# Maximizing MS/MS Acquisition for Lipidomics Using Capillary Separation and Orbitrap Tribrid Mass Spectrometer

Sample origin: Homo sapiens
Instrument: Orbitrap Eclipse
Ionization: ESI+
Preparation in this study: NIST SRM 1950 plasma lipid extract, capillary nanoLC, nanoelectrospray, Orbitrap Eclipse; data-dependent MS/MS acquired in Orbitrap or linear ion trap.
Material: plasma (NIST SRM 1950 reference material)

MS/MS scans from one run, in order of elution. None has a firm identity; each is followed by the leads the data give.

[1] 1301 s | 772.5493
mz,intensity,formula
184.0730,100,C5H15NO4P+
490.0470,16,
268.3002,6,
534.0370,5,
97.1007,4,
83.0852,4,
86.0959,3,
221.0845,3,
Annotation: Tentatively the lipid PC 34:3;O (C42H78NO9P, [M+H]+). (p = 0.65)

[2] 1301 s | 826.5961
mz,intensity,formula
184.0729,100,C5H15NO4P+
643.4709,38,
146.9814,24,
86.0961,12,C5H12N+
767.4640,4,
621.4890,3,
Annotation: Likely the lipid PC 38:4;O (C46H84NO9P, [M+H]+). (p = 0.77)

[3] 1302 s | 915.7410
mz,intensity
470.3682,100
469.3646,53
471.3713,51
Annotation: The ion is C58H100NaO6+. Another ion of the same compound would help confirm this.

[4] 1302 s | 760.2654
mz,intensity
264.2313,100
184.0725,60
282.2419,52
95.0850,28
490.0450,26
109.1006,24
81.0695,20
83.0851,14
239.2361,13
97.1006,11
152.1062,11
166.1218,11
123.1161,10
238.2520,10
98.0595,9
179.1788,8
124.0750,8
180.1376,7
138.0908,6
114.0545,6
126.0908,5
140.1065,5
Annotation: By mass alone: 166.1218 C10H16NO+, 152.1062 C9H14NO+, 138.0908 C8H12NO+, 126.0908 C7H12NO+, 124.0750 C7H10NO+, 123.1161 C9H15+, 114.0545 C5H8NO2+, 109.1006 C8H13+, 98.0595 C5H8NO+, 97.1006 C7H13+, 95.0850 C7H11+, 83.0851 C6H11+, 81.0695 C6H9+. No formula scored well. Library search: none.

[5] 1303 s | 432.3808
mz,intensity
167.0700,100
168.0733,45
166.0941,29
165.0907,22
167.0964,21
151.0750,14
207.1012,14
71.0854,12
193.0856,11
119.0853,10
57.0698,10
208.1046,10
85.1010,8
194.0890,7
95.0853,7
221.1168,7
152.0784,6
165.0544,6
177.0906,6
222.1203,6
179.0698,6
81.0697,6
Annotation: By mass alone: 167.0700 C9H11O3+, 165.0907 C10H13O2+, 151.0750 C9H11O2+, 119.0853 C9H11+, 95.0853 C7H11+, 85.1010 C6H13+, 81.0697 C6H9+, 71.0854 C5H11+, 57.0698 C4H9+. No formula scored well. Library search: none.

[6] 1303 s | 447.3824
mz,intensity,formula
149.0231,100,
165.0908,76,C10H13O2+
71.0853,39,C5H11+
85.1010,35,C6H13+
57.0697,26,C4H9+
111.1165,22,C8H15+
97.1009,21,C7H13+
83.0853,19,C6H11+
181.0859,18,C10H13O3+
69.0697,16,C5H9+
447.3843,12,C29H51O3+ (precursor)
429.3746,12,
167.0339,9,
163.1114,7,C11H15O+
177.0910,6,C11H13O2+
99.0437,6,C5H7O2+
191.1065,5,C12H15O2+
205.1229,5,
125.1322,5,C9H17+
169.0858,5,C9H13O3+
361.0261,5,
81.0697,4,
Annotation: C29H51O3+; most likely C29H50O3 as [M+H]+. No structure assigned. (p = 0.75).
Structure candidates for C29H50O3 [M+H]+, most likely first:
- Tocopherylquinone, CC1=C(C)C(=O)C(CCC(C)(O)CCCC(C)CCCC(C)CCCC(C)C)=C(C)C1=O 11%
- Cc1c(O)c(C)c2c(c1CO)OC(C)(CCCC(C)CCCC(C)CCCC(C)C)CC2 9%
- CC1=C(C)C2(O)OC(C)(CCCC(C)CCCC(C)CCCC(C)C)CCC2=C(C)C1=O 6%
- CC1=C(C)C2=C(CCC(C)(CCCC(C)CCCC(C)CCCC(C)C)O2)C(C)(O)C1=O 4%
- Cc1c(C)c2c(c(C)c1OO)CCC(C)(CCCC(C)CCCC(C)CCCC(C)C)O2 4%
- something else 66%

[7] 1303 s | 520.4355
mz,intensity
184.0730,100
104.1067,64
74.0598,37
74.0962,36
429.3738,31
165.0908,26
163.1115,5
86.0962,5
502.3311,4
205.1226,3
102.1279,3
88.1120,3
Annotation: By mass alone: 165.0908 C10H13O2+, 104.1067 C5H14NO+, 74.0962 C4H12N+, 74.0598 C3H8NO+. Commonly read as 104.1067 (choline), though other structures fit. No formula scored well. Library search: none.

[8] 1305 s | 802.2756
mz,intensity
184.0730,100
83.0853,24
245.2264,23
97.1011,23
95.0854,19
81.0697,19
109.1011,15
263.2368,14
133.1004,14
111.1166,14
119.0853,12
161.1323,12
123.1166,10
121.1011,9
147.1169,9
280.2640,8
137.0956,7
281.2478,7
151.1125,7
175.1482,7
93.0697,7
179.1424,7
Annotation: By mass alone: 161.1323 C12H17+, 147.1169 C11H15+, 137.0956 C9H13O+, 133.1004 C10H13+, 123.1166 C9H15+, 121.1011 C9H13+, 119.0853 C9H11+, 111.1166 C8H15+, 109.1011 C8H13+, 97.1011 C7H13+, 95.0854 C7H11+, 93.0697 C7H9+, 83.0853 C6H11+, 81.0697 C6H9+. No formula scored well. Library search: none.

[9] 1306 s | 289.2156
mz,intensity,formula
165.0906,100,C10H13O2+
191.1058,32,C12H15O2+
149.0956,32,C10H13O+
205.1219,28,C13H17O2+
99.0437,28,C5H7O2+
177.0905,27,C11H13O2+
95.0853,24,C7H11+
289.2157,23,C19H29O2+ (precursor)
81.0696,21,C6H9+
163.1109,20,C11H15O+
109.1012,13,C8H13+
57.0700,12,C4H9+
135.0800,12,C9H11O+
261.1838,9,C17H25O2+
67.0542,9,C5H7+
159.1165,9,C12H15+
175.1114,9,C12H15O+
135.1168,8,C10H15+
139.0749,8,C8H11O2+
121.1009,8,C9H13+
69.0695,8,C5H9+
137.0960,8,C9H13O+
Annotation: Tentative composition C19H29O2+. (p = 0.76)

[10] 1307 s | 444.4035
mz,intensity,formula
203.1275,100,C10H19O4+
139.0750,93,C8H11O2+
185.1170,74,C10H17O3+
204.1309,62,
186.1203,48,
71.0854,38,C5H11+
83.0853,34,C6H11+
69.0698,30,C5H9+
97.1010,29,C7H13+
81.0697,28,C6H9+
95.0854,26,C7H11+
139.1115,25,C9H15O+
307.2996,23,
111.1165,23,C8H15+
121.1009,23,C9H13+
57.0698,22,C4H9+
163.1479,22,C12H19+
165.0908,22,C10H13O2+
165.0544,19,
359.0284,19,
109.1009,18,C8H13+
149.1323,17,C11H17+
Annotation: C26H54NO4+; most likely C26H50O4 as [M+NH4]+. No structure assigned. Class: Fatty Acyls. A better scan would help confirm this. (p = 0.81).
Structure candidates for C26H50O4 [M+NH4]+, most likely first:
- bis (2ethylhexyl) sebacate, CCCCC(CC)COC(=O)CCCCCCCCC(=O)OCC(CC)CCCC 18%
- Dioctyl sebacate, CCCCCCCCOC(=O)CCCCCCCCC(=O)OCCCCCCCC 7%
- something else 75%

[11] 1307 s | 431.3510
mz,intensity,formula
167.0703,100,C9H11O3+
165.0910,53,C10H13O2+
166.0944,48,
167.0967,19,
207.1018,17,C12H15O3+
151.0753,16,C9H11O2+
71.0855,14,C5H11+
193.0860,12,C11H13O3+
57.0699,10,C4H9+
85.1011,10,C6H13+
163.1118,10,C11H15O+
164.1152,10,
177.0911,9,C11H13O2+
221.1175,8,C13H17O3+
95.0855,8,C7H11+
206.1257,7,
203.1068,7,C13H15O2+
191.1067,7,C12H15O2+
81.0698,7,C6H9+
165.0550,6,C9H9O3+
97.1011,6,C7H13+
179.0703,6,C10H11O3+
Annotation: The ion is C28H47O3+. A better scan would help confirm this. (p = 0.91).
Structure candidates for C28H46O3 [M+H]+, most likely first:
- CC(=CCC1=C(O)C(C)=C(C)C(=O)C1=O)CCCC(C)CCCC(C)CCCC(C)C 10%
- CC1=C(C)C2=C(CCC(C)(CCCC(C)CCCC(C)CCCC(C)C)O2)C(=O)C1=O 3%
- Cc1c(O)cc2c(c1C)OC(C)(CCCC(C)CCCC(C)CCCC(C)C)CC2=O 3%
- something else 84%

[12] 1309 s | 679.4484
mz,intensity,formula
549.3123,100,C34H46O4P+
605.3741,88,C38H54O4P+
661.4373,50,C42H62O4P+
493.2495,38,C30H38O4P+
495.2650,16,C30H40O4P+
551.3277,9,C34H48O4P+
437.1866,7,C26H30O4P+
679.4506,6,C42H64O5P+ (precursor)
439.2028,5,C26H32O4P+
Annotation: C42H64O5P+; most likely C42H63O5P as [M+H]+. No structure assigned. A better scan would help confirm this. (p = 0.77).
Structure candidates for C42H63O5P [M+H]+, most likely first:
- CC(C)(C)c1ccc(OP(=O)(Oc2ccc(C(C)(C)C)cc2C(C)(C)C)Oc2ccc(C(C)(C)CO)cc2C(C)(C)C)c(C(C)(C)C)c1 (in silico) 11%
- something else 89%

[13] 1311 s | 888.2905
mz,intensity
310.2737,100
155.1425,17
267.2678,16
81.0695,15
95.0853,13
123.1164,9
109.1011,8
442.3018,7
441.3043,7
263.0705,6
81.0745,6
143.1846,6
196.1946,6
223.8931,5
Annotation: By mass alone: 155.1425 C10H19O+, 123.1164 C9H15+, 109.1011 C8H13+, 95.0853 C7H11+, 81.0695 C6H9+. No formula scored well. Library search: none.

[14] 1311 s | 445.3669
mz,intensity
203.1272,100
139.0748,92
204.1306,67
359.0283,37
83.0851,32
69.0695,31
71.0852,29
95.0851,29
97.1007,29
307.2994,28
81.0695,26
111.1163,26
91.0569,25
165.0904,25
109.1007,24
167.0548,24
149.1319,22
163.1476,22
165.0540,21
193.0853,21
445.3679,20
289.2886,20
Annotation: By mass alone: 163.1476 C12H19+, 149.1319 C11H17+, 111.1163 C8H15+, 109.1007 C8H13+, 97.1007 C7H13+, 95.0851 C7H11+, 83.0851 C6H11+, 81.0695 C6H9+, 71.0852 C5H11+, 69.0695 C5H9+. No formula scored well. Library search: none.

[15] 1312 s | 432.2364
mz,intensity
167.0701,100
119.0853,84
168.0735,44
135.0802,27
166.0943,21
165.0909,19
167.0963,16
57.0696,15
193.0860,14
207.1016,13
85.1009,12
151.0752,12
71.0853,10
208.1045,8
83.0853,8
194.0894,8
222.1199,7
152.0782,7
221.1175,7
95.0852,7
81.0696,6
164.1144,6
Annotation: By mass alone: 167.0701 C9H11O3+, 165.0909 C10H13O2+, 151.0752 C9H11O2+, 135.0802 C9H11O+, 119.0853 C9H11+, 95.0852 C7H11+, 85.1009 C6H13+, 83.0853 C6H11+, 81.0696 C6H9+, 71.0853 C5H11+, 57.0696 C4H9+. No formula scored well. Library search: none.

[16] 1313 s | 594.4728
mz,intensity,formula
397.3822,100,C29H49+
161.1319,15,C12H17+
147.1160,14,C11H15+
135.1161,10,C10H15+
109.1005,7,C8H13+
184.0728,6,
123.1162,6,C9H15+
149.1319,6,C11H17+
203.1787,5,C15H23+
175.1484,5,C13H19+
287.2715,5,C21H35+
163.1480,5,C12H19+
215.1792,4,C16H23+
95.0849,4,C7H11+
81.0697,4,C6H9+
83.0854,4,C6H11+
243.2095,4,C18H27+
189.1623,4,
257.2267,4,
164.9011,4,
378.0645,4,
71.0859,3,
Annotation: Likely Daucosterol, CCC(CCC(C)C1CCC2C3CC=C4CC(OC5OC(CO)C(O)C(O)C5O)CCC4(C)C3CCC12C)C(C)C or a close isomer (C35H60O6, [M+NH4]+). Class: Steroids and steroid derivatives. (p = 0.86).
Structure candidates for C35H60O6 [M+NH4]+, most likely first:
- Daucosterol, CCC(CCC(C)C1CCC2C3CC=C4CC(OC5OC(CO)C(O)C(O)C5O)CCC4(C)C3CCC12C)C(C)C 44%
- CCC(CCC(C)C1CCC2C3CC=C4CC(OC5C(O)C(O)OC(CO)C5O)CCC4(C)C3CCC12C)C(C)C 5%
- CCC(CCC(C)C1CCC2(C)C3CC=C4CC(OC5OC(CO)C(O)C(O)C5O)CCC4C3CCC12C)C(C)C 4%
- something else 47%

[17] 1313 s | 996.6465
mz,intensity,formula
264.2681,100,C18H34N+
236.2368,68,C16H30N+
492.4779,62,C32H62NO2+
474.4668,20,C32H60NO+
282.2795,14,
252.2692,11,
224.2361,7,C15H30N+
132.0806,7,C9H10N+
597.8715,6,
691.1120,6,
727.8468,6,
Annotation: C50H94NO18+; most likely C50H93NO18 as [M+H]+. No structure assigned. Class: Sphingolipids. (p = 0.97).
Structure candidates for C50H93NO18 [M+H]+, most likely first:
- CCCCCCCCCCCC=CC(O)C(COC1OC(CO)C(OC2OC(CO)C(OC3OC(CO)C(O)C(O)C3O)C(O)C2O)C(O)C1O)NC(=O)CCCCCCCCCCCCCCC 30%
- CCCCCCCCCCCCCC=CC(O)C(COC1OC(CO)C(OC2OC(CO)C(OC3OC(CO)C(O)C(O)C3O)C(O)C2O)C(O)C1O)NC(=O)CCCCCCCCCCCCC 11%
- iGb3Cer d18:1/14:0, CCCCCCCCCCCCCC=CC(O)C(COC1OC(CO)C(OC2OC(CO)C(O)C(OC3OC(CO)C(O)C(O)C3O)C2O)C(O)C1O)NC(=O)CCCCCCCCCCCCC 10%
- something else 49%

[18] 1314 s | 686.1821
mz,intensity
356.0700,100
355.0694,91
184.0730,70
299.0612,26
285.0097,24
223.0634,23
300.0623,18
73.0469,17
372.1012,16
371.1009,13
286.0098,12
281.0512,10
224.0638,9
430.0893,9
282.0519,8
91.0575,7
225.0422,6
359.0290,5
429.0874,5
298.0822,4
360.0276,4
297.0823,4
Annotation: Likely siloxane background ion. (p = 0.95)

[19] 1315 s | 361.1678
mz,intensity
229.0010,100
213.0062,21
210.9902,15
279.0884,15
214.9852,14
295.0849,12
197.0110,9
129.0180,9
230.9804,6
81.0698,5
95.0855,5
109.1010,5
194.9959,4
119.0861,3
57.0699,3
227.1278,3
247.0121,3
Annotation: By mass alone: 129.0180 C5H5O4+, 81.0698 C6H9+. No formula scored well. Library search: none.

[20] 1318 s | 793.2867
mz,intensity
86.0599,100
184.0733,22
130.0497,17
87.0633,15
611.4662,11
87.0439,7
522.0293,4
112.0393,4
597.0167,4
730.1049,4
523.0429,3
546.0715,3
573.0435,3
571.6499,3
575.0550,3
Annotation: By mass alone: 130.0497 C5H8NO3+, 87.0439 C4H7O2+, 86.0599 C4H8NO+. No formula scored well. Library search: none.

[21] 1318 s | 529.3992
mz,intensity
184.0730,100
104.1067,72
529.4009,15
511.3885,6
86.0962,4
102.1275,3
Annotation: Ranked ion formulas (unconfirmed): C32H53N2O4+, score 0.90. If C32H53N2O4+: main product ions: 511.3885 C32H51N2O3+, 104.1067 C5H14NO+, 86.0962 C5H12N+. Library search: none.

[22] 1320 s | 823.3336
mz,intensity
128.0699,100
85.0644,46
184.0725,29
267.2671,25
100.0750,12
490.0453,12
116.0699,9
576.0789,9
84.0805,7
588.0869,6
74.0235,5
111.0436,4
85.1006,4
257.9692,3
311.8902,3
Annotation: By mass alone: 128.0699 C6H10NO2+, 116.0699 C5H10NO2+, 85.0644 C5H9O+, 84.0805 C5H10N+. No formula scored well. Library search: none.
